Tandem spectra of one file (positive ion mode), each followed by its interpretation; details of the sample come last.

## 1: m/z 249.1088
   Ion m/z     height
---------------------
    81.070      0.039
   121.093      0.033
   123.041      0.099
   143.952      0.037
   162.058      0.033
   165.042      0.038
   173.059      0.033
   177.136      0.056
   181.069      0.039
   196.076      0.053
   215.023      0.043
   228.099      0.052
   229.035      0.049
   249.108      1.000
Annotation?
Composition C12H18NaO4+; not identified further. This ion alone may not settle the call. RT = 188 s

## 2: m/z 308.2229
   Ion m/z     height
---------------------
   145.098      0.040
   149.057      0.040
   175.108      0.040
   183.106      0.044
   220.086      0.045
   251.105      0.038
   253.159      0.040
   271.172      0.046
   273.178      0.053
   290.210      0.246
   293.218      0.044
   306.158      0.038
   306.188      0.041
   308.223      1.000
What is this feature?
Ion formula probably C18H30NO3+. RT = 188 s

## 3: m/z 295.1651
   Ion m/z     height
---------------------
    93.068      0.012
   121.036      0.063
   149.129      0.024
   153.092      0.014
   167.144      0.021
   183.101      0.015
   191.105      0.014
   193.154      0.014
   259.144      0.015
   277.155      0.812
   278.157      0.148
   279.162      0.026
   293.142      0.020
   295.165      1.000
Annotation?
Precursor loses H2O to 277.155. Formula candidates: C15H23N2O4+ (69% of fragment height). The first would be C15H22N2O4 as [M+H]+. RT = 178 s

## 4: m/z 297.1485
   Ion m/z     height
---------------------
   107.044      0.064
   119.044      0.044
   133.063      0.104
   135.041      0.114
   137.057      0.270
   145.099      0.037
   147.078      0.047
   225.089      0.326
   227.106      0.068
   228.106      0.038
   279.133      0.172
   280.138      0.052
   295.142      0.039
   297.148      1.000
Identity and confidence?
Ion formula probably C19H21O3+. RT = 186 s

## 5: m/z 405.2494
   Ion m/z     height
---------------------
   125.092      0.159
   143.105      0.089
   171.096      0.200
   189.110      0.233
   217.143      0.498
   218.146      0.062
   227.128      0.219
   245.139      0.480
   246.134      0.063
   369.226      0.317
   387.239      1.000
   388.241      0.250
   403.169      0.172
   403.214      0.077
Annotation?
Ion formula probably C20H37O8+. RT = 201 s.
Fragment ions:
143.105 C8H15O2+
189.110 C9H17O4+
217.143 C11H21O4+
227.128 C12H19O4+
245.139 C12H21O5+
369.226 C20H33O6+ loss of 2 H2O
387.239 C20H35O7+ loss of H2O

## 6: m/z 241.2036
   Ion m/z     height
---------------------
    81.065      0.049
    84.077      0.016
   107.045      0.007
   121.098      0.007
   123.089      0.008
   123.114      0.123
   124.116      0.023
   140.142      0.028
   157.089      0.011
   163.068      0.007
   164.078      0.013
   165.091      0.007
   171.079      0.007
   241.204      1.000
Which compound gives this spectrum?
Unknown. RT = 181 s

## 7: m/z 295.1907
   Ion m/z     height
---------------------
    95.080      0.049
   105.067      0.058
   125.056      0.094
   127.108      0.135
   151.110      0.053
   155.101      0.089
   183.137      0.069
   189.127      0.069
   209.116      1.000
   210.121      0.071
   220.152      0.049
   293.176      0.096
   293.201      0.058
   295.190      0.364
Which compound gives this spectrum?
Ion formula probably C17H27O4+. RT = 194 s.
Fragment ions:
151.110 C10H15O+
183.137 C11H19O2+
189.127 C13H17O+
209.116 C12H17O3+ loss of C5H10O
295.190 precursor

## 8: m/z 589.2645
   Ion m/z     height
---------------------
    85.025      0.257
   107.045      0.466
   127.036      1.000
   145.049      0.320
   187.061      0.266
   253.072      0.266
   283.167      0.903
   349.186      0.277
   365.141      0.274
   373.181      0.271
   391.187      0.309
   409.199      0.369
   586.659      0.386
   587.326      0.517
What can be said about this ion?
Composition C31H41O11+; not identified further. This ion alone may not settle the call. RT = 189 s.
Fragment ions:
145.049 C6H9O4+
187.061 C8H11O5+
253.072 C12H13O6+
283.167 C19H23O2+
349.186 C16H29O8+
373.181 C18H29O8+
391.187 C25H27O4+
409.199 C25H29O5+

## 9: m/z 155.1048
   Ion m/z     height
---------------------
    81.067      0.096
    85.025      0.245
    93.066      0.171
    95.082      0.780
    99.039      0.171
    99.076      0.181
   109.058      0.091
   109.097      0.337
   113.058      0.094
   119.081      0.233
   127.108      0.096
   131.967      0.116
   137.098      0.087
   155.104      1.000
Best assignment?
Precursor loses CO to 127.108, C3H6 to 113.058. RT = 193 s

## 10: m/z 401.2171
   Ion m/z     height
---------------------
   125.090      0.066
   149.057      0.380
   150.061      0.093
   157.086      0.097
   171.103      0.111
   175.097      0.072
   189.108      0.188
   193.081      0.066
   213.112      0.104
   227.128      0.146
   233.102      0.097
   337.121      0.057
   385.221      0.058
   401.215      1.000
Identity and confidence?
Ion formula probably C20H33O8+. This ion alone may not settle the call. RT = 198 s

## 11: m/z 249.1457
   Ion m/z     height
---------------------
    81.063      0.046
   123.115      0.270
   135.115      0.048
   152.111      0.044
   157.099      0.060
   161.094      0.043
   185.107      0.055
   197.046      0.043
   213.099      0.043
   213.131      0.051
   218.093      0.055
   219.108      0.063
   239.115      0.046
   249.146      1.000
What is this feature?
Ion formula probably C13H22NaO3+. This ion alone may not settle the call. RT = 180 s

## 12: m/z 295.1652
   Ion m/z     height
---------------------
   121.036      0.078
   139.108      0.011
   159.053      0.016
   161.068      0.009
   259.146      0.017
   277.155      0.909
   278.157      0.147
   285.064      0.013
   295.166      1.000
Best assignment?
Precursor loses H2O to 277.155. Formula candidates: C15H23N2O4+ (67% of fragment height). The first would be C15H22N2O4 as [M+H]+. RT = 177 s

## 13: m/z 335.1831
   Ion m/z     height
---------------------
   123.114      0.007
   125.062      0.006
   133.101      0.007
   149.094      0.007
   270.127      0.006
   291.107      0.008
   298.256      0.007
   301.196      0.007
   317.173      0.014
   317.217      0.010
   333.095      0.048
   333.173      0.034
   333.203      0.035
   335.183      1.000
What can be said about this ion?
Ion formula probably C17H28NaO5+. This ion alone may not settle the call. RT = 194 s

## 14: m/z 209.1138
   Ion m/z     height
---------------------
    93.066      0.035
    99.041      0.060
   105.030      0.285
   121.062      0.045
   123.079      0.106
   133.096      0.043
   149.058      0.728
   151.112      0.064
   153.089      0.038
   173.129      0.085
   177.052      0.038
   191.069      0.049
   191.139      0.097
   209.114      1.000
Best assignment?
Ion formula probably C10H18NaO3+. This scan alone may not settle the call. RT = 184 s.
Fragment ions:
99.041 C3H8NaO2+
105.030 C5H6NaO+
121.062 C6H10NaO+ loss of C4H8O2
149.058 C7H10NaO2+ loss of C3H8O
151.112 C10H15O+ loss of H3NaO2
209.114 precursor
Ranked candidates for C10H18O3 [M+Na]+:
Cyclobutyrol, CCC(C(=O)O)C1(O)CCCCC1 0.07
2-propoxycyclohexane-1-carboxylic acid, CCCOC1CCCCC1C(=O)O 0.03
none of these 0.90

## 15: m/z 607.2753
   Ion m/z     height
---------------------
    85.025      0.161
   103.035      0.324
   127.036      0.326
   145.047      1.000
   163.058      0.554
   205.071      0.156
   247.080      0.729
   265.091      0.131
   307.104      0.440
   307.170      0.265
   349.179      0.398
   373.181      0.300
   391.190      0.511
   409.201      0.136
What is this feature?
Ion C31H43O12+, likely [M+H]+ of C31H42O12; structure open. RT = 189 s.
Fragment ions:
163.058 C6H11O5+
205.071 C8H13O6+
247.080 C10H15O7+
265.091 C10H17O8+
307.104 C12H19O9+
307.170 C21H23O2+
349.179 C23H25O3+
373.181 C18H29O8+

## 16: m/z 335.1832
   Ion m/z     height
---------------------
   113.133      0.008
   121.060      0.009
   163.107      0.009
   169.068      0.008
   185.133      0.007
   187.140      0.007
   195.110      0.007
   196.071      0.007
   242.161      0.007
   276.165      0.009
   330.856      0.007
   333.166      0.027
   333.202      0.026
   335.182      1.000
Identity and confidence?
Ion formula probably C17H28NaO5+. This ion alone may not settle the call. RT = 193 s

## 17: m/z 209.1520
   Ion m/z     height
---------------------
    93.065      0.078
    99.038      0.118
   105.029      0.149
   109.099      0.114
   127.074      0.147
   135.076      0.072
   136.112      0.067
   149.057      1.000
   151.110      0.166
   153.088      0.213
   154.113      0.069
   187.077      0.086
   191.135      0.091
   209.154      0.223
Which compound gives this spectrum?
Composition C13H21O2+; not identified further. This scan alone may not settle the call. Some main peaks are unassigned, so the spectrum may be mixed. RT = 183 s

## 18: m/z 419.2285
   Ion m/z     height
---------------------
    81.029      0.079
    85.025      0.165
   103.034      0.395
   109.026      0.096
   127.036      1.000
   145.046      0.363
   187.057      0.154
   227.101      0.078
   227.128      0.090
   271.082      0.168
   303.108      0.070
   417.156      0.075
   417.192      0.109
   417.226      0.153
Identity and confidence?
Ion formula probably C20H35O9+. This scan alone may not settle the call. Some main peaks are unassigned, so the spectrum may be mixed. RT = 193 s

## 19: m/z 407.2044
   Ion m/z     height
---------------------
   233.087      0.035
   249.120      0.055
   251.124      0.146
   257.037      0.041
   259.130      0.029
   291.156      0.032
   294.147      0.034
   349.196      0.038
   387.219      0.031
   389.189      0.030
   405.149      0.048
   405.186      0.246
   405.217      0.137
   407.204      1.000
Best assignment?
Ion formula probably C22H31O7+. This scan alone may not settle the call. RT = 188 s

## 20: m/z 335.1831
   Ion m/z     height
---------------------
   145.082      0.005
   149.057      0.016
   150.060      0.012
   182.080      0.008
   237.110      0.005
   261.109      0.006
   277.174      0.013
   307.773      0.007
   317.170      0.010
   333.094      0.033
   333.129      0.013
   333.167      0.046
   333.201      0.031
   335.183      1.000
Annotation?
Ion formula probably C17H28NaO5+. This ion alone may not settle the call. RT = 194 s

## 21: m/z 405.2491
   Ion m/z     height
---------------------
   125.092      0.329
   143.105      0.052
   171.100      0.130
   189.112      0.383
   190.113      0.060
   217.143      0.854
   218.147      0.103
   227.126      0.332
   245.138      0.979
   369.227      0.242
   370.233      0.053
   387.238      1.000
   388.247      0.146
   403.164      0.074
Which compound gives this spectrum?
Ion formula probably C20H37O8+. RT = 201 s.
Fragment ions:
143.105 C8H15O2+
171.100 C9H15O3+
189.112 C9H17O4+
217.143 C11H21O4+
227.126 C12H19O4+
245.138 C12H21O5+
369.227 C20H33O6+ loss of 2 H2O
387.238 C20H35O7+ loss of H2O

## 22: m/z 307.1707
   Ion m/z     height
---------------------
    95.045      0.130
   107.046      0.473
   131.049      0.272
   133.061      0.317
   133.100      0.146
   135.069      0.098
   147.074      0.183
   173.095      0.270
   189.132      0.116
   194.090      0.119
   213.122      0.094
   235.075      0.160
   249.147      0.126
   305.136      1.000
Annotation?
Ion formula probably C21H23O2+. This scan alone may not settle the call. RT = 182 s

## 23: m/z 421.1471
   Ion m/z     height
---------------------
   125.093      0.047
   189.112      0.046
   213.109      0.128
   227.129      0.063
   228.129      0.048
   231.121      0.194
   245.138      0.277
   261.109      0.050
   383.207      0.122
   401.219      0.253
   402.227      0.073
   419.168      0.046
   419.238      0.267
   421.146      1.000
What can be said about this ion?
Composition C19H26NaO9+; not identified further. This ion alone may not settle the call. RT = 199 s

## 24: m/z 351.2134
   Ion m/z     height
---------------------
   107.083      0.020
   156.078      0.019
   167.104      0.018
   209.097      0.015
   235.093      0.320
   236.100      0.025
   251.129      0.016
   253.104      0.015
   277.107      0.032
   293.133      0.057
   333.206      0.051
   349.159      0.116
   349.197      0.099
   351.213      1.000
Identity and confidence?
Ion formula probably C20H31O5+. This scan alone may not settle the call. RT = 178 s.
Fragment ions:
235.093 C13H15O4+
253.104 C13H17O5+ loss of C7H14
333.206 C20H29O4+ loss of H2O
351.213 precursor

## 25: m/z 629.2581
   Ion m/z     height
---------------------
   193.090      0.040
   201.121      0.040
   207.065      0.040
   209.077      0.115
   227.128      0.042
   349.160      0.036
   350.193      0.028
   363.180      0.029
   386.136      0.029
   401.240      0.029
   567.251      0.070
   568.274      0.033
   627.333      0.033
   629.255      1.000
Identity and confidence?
Ion formula probably C33H41O12+. This scan alone may not settle the call. RT = 190 s

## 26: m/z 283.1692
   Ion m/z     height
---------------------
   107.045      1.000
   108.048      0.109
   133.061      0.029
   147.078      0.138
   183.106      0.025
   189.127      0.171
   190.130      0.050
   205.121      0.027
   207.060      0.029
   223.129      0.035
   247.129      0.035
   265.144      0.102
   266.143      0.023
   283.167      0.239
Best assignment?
Ion formula probably C19H23O2+. This scan alone may not settle the call. Some main peaks are unassigned, so the spectrum may be mixed. RT = 181 s

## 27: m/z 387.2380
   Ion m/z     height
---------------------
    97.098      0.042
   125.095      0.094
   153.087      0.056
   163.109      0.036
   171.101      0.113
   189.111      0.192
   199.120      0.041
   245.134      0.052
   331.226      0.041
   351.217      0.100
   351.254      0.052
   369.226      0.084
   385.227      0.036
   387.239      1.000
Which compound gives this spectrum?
Composition C20H35O7+; not identified further. This ion alone may not settle the call. RT = 200 s

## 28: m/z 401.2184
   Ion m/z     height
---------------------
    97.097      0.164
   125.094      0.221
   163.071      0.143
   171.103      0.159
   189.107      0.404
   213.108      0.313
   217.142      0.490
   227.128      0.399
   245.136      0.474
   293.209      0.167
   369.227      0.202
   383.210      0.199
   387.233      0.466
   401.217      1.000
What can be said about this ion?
Ion formula probably C20H33O8+. This ion alone may not settle the call. RT = 201 s

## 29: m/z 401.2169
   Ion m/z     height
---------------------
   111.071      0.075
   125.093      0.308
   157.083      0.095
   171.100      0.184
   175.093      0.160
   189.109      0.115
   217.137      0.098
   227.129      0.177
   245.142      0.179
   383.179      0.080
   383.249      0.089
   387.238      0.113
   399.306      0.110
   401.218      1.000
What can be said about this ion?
Ion formula probably C20H33O8+. This ion alone may not settle the call. RT = 200 s

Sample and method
Sample origin: Homo sapiens
MS platform: maXis
Clinical group: healthy
Material: skin
Data set: DrugMetabolism
MassIVE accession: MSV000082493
